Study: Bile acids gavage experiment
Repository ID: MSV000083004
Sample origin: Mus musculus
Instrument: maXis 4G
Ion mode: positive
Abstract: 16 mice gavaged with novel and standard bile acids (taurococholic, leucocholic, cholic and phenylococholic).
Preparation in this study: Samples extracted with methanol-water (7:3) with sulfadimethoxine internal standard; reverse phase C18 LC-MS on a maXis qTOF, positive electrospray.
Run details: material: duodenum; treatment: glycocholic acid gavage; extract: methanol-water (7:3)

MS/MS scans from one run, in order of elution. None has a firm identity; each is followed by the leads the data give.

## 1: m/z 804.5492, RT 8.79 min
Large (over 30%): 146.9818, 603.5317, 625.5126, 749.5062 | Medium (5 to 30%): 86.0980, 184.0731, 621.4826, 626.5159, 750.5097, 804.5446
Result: Ion formula C46H79NO8P+; adduct and structure open. This scan alone may not settle the call.

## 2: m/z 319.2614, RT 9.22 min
Large (over 30%): 91.0543 [C7H7+], 93.0709, 105.0705 [C8H9+], 107.0855 [C8H11+], 119.0852 [C9H11+], 121.1001 [C9H13+], 129.0674, 133.1021, 145.1003 [C11H13+], 147.1169 [C11H15+]
Result: Tentatively the lipid FA 20:4 methyl ester (C21H34O2, [M+H]+). Confidence 0.56.

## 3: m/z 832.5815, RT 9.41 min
Large (over 30%): 146.9821 [C2H5NaO4P+], 184.0721, 258.1083, 480.3436, 649.5151, 650.5197, 773.5004, 832.5827 [C46H84NNaO8P+ precursor] | Medium (5 to 30%): 774.5158 [C43H76NaO8P+•], 775.5192
Result: Ion formula probably C46H84NNaO8P+. Likely class: Glycerophospholipids. Confidence 0.61.

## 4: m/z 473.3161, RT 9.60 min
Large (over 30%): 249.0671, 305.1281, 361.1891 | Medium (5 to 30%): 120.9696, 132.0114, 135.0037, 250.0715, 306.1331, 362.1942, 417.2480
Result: Ion formula probably C29H46O3P+. This ion alone may not settle the call. Some main peaks are unassigned, so the spectrum may be mixed.

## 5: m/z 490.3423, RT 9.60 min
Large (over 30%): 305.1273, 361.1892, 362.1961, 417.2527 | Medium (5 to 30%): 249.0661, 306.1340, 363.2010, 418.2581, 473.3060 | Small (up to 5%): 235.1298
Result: Ion formula probably C29H49NO3P+. This scan alone may not settle the call.

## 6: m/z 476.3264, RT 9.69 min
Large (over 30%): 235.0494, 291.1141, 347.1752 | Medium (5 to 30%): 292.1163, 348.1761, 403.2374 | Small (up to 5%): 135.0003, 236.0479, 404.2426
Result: Ion formula probably C28H47NO3P+.

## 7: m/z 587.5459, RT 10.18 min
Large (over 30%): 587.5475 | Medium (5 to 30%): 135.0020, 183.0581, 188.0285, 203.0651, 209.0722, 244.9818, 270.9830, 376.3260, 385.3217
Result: Ion formula probably C36H72N2NaO2+. This ion alone may not settle the call.

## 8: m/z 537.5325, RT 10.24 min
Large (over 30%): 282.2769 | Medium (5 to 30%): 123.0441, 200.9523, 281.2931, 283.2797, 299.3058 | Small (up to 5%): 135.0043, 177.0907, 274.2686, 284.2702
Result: Ion formula C34H69N2O2+; adduct and structure open. This scan alone may not settle the call.

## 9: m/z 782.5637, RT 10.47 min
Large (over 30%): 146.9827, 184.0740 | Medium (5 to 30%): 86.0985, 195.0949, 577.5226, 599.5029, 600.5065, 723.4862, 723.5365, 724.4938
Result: Ion formula probably C44H81NO8P+. This scan alone may not settle the call.

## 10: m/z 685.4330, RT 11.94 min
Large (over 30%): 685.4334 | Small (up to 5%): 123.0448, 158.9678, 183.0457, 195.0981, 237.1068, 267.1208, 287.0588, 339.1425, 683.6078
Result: Ion formula probably C42H63NaO4P+. This ion alone may not settle the call.

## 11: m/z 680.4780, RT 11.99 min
Large (over 30%): 495.2664 [C30H40O4P+], 496.2678, 551.3260 [C34H48O4P+], 607.3907 [C38H56O4P+ loss of C4H11N], 663.4564, 664.4530 | Medium (5 to 30%): 439.1986, 552.3335, 608.3899, 613.4800
Result: [M+NH4]+ of C42H63O4P, probably Tris(2,4-di-tert-butylphenyl)phosphate, CC(C)(C)c1ccc(OP(=O)(Oc2ccc(C(C)(C)C)cc2C(C)(C)C)Oc2ccc(C(C)(C)C)cc2C(C)(C)C)c(C(C)(C)C)c1. Likely class: Organic phosphoric acids and derivatives. Confidence 0.73.
Chance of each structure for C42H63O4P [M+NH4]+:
  Tris(2,4-di-tert-butylphenyl)phosphate, CC(C)(C)c1ccc(OP(=O)(Oc2ccc(C(C)(C)C)cc2C(C)(C)C)Oc2ccc(C(C)(C)C)cc2C(C)(C)C)c(C(C)(C)C)c1 0.73
  not listed 0.27

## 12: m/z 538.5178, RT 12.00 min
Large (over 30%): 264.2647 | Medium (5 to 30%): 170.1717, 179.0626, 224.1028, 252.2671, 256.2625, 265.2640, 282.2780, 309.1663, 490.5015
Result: Ion formula C34H68NO3+; adduct and structure open. Some main peaks are unassigned, so the spectrum may be mixed.

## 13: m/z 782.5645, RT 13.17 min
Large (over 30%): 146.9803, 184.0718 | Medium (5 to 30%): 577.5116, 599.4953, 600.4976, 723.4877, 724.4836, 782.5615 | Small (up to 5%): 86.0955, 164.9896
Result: Ion formula C42H82NNaO8P+; adduct and structure open.

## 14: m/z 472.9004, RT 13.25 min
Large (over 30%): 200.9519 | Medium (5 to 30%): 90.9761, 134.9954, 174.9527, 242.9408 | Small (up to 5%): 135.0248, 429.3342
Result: Reads as inorganic or metal-containing ion. Confidence 0.80.

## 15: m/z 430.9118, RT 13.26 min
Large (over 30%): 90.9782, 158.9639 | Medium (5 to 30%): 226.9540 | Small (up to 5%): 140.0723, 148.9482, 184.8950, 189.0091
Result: Reads as salt cluster ion (C6H6O12Na7+). Confidence 0.84.

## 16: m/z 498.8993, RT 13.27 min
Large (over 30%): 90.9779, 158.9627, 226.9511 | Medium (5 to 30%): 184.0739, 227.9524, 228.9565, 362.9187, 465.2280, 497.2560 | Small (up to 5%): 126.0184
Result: Reads as salt cluster ion (C7H3O10F6Na6+). Confidence 0.96.

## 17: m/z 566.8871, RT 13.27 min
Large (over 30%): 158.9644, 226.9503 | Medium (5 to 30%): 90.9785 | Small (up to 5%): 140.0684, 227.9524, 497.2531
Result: Reads as inorganic or metal-containing ion. Confidence 0.80.

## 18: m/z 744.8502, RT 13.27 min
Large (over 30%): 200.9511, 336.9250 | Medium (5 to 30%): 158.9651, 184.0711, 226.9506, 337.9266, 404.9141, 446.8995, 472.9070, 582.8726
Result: Reads as salt cluster ion (C8H13O22PNa11+). Confidence 0.62.

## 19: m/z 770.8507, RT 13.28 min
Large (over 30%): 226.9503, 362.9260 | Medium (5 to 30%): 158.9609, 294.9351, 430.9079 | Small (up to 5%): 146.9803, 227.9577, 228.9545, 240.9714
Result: Reads as salt cluster ion (C11H7O18F6Na10+). This scan alone may not settle the call. Confidence 0.88.

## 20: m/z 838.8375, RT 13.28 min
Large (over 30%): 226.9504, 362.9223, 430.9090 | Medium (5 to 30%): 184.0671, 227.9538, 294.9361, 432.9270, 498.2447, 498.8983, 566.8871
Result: Reads as salt cluster ion (C12H8O20F6Na11+). Confidence 0.89.

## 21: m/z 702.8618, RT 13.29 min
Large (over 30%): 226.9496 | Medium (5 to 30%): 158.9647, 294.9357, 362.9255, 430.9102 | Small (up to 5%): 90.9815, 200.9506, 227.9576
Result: Formula candidates: C14H15BrCl2N2NaO20+ 0.64. The first would be C14H15BrCl2N2O20 as [M+Na]+. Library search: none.

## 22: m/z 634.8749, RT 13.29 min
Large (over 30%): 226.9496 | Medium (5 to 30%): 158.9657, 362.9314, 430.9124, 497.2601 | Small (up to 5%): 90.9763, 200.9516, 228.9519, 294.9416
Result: Reads as inorganic or metal-containing ion. Confidence 0.80.
